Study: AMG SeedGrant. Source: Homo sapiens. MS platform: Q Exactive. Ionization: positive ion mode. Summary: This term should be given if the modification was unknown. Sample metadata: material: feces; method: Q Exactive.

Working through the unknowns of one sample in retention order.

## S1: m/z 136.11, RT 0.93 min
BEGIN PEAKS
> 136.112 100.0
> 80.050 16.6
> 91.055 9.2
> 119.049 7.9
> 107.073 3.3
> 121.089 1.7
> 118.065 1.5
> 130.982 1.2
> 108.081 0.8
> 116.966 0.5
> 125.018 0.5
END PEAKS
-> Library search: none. No formula scored well.

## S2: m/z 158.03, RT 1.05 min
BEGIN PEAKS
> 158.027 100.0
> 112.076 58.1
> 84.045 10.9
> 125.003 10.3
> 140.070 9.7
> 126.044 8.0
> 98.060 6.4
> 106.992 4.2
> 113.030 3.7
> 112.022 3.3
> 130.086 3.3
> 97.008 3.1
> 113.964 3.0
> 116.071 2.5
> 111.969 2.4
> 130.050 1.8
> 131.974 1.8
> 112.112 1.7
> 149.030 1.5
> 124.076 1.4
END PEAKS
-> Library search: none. No formula scored well.

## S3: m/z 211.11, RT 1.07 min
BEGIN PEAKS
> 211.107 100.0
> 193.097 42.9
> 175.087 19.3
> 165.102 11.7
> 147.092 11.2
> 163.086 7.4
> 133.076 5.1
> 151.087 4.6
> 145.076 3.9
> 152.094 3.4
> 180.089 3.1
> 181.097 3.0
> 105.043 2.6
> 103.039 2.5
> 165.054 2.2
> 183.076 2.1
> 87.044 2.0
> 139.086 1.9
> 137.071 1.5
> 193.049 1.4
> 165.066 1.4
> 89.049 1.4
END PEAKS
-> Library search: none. No formula scored well. By mass alone: 145.076 C9H9N2+, 103.039 C4H7O3+.
